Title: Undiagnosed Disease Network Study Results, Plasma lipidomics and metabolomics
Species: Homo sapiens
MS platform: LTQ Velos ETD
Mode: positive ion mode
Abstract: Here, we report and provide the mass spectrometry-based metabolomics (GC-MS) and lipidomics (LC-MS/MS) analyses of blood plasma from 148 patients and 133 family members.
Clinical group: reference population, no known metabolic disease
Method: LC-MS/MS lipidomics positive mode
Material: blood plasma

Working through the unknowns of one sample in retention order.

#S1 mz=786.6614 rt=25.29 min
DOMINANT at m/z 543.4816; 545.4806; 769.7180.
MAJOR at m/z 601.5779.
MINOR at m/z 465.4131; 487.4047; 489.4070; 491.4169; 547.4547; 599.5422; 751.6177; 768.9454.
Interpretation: Best ion formula, uncertain: C49H88NO6+.
Assigned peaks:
601.5779 C37H77O5+
599.5422 C40H71O3+
545.4806 C35H63NO3+•

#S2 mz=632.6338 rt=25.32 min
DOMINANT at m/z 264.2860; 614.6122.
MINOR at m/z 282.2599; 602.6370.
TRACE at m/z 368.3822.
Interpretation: Best ion formula, uncertain: C42H82NO2+. This scan alone may not settle the call. Some main peaks are unassigned, so the spectrum may be mixed.

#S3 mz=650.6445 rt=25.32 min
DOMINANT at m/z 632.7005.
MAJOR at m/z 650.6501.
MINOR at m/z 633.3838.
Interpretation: The ion is C42H84NO3+. This scan alone may not settle the call. Some main peaks are unassigned, so the spectrum may be mixed.

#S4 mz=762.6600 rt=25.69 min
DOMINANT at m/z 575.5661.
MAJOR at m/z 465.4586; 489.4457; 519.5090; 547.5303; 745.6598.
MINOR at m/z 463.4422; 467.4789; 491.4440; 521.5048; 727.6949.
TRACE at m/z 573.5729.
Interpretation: Best ion formula, uncertain: C47H88NO6+. This scan alone may not settle the call.
Assigned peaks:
745.6598 C47H87NO5+•

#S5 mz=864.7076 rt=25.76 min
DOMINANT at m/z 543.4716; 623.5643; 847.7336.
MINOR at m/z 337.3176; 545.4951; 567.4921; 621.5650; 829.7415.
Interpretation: Best ion formula, uncertain: C55H94NO6+. Some main peaks are unassigned, so the spectrum may be mixed.

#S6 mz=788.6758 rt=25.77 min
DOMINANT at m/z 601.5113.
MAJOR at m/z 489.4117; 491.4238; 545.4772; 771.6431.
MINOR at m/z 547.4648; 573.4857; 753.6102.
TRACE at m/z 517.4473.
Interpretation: The ion is C49H90NO6+.

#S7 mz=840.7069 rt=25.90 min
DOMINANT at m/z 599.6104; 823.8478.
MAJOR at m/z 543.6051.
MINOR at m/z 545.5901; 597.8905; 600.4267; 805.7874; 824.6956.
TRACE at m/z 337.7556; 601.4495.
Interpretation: Best ion formula, uncertain: C53H94NO6+.

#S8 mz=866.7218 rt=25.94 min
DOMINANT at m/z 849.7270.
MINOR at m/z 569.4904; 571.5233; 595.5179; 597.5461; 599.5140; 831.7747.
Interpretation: The ion is C55H96NO6+. This scan alone may not settle the call.

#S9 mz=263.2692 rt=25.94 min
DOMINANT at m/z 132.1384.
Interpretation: Best ion formula, uncertain: C14H35N2O2+.
Assigned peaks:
132.1384 C7H18NO+

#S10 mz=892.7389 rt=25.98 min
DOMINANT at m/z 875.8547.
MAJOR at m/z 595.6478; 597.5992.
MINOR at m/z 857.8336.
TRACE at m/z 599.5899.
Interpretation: Best ion formula, uncertain: C57H98NO6+. Some main peaks are unassigned, so the spectrum may be mixed.

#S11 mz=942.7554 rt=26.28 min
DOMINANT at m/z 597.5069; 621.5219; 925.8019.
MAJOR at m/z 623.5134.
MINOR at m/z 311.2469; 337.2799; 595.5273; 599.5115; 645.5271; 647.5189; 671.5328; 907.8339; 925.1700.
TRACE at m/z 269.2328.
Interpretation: Best ion formula, uncertain: C61H100NO6+. This scan alone may not settle the call.

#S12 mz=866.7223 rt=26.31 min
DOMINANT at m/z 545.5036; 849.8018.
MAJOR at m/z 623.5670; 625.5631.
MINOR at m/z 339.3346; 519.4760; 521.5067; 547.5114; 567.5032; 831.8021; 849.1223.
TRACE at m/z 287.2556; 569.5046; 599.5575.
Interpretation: Best ion formula, uncertain: C55H96NO6+.
Assigned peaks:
599.5575 C44H71+
547.5114 C39H65N+•
521.5067 C38H65+
519.4760 C34H63O3+

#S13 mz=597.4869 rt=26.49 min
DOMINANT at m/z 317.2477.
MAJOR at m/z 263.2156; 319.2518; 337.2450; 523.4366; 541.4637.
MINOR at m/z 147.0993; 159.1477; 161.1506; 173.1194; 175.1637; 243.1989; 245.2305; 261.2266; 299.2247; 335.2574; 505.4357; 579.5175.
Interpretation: Best ion formula, uncertain: C39H65O4+. This scan alone may not settle the call.

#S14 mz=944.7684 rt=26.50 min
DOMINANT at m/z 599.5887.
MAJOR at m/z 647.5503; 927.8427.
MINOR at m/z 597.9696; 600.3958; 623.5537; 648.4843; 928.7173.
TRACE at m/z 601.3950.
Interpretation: Best ion formula, uncertain: C61H102NO6+. This scan alone may not settle the call.

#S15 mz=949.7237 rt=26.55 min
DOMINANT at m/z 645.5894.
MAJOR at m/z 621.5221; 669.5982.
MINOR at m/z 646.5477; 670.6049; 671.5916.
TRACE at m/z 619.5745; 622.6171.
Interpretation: The ion is C61H98NaO6+. Likely class: Glycerolipids. This scan alone may not settle the call.
Assigned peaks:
669.5982 C48H77O+

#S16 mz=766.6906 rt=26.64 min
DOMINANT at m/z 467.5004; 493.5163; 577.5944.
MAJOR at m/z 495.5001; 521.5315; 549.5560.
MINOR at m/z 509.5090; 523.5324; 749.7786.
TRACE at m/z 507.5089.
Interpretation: Best ion formula, uncertain: C47H92NO6+.

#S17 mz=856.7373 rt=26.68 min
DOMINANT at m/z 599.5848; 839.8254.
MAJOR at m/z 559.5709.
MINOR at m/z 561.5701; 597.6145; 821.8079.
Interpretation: Best ion formula, uncertain: C54H98NO6+.

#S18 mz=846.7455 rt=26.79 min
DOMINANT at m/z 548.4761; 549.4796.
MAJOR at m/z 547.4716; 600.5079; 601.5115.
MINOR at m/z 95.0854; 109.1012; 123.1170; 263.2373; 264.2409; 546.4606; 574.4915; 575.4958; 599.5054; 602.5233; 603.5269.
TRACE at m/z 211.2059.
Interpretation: The ion is C53H98NO6+. What was isolated is the M+2 isotope of that ion.

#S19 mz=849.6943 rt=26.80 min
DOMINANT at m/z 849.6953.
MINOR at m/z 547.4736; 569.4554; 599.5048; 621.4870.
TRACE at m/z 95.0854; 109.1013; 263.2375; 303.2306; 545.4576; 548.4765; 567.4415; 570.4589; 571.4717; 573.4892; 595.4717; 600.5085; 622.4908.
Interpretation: Best ion formula, uncertain: C53H94NaO6+.
Assigned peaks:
849.6953 precursor
621.4870 C39H66NaO4+
599.5048 C39H67O4+
573.4892 C37H65O4+
567.4415 C37H59O4+
547.4736 C35H63O4+
545.4576 C35H61O4+
303.2306 C18H32NaO2+
263.2375 C18H31O+
109.1013 C8H13+
95.0854 C7H11+

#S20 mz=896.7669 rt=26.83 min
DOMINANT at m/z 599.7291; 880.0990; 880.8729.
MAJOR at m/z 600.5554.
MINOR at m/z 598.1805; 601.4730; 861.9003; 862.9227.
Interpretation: The ion is C57H102NO6+. This scan alone may not settle the call. Some main peaks are unassigned, so the spectrum may be mixed.

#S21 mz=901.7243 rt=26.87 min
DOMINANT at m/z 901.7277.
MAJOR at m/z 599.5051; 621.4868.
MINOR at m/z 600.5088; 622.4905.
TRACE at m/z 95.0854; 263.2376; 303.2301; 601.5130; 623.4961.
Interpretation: Best ion formula, uncertain: C57H98NaO6+.
Assigned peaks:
901.7277 precursor
599.5051 C39H67O4+
303.2301 C18H32NaO2+
263.2376 C18H31O+
95.0854 C7H11+

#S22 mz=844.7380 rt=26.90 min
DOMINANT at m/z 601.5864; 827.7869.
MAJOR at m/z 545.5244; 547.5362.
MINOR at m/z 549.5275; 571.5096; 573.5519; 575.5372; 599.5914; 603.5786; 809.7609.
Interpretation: Best ion formula, uncertain: C53H98NO6+.

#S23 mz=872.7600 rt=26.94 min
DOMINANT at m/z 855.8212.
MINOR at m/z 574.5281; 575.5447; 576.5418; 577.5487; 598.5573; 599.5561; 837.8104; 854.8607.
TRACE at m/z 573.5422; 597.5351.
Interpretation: The ion is C55H100NO6+. What was isolated is the M+2 isotope of that ion.

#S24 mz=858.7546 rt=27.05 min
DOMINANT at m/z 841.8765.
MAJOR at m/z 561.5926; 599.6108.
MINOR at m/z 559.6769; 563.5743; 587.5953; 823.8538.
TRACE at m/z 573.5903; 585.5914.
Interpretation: The ion is C54H100NO6+. This scan alone may not settle the call. Some main peaks are unassigned, so the spectrum may be mixed.

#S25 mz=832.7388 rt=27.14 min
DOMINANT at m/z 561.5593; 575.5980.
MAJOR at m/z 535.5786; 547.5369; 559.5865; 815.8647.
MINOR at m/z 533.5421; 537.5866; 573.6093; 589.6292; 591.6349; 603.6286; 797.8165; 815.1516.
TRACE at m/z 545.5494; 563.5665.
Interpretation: Best ion formula, uncertain: C52H98NO6+. Likely class: Glycerolipids.
Assigned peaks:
589.6292 C41H81O+
561.5593 C38H73O2+
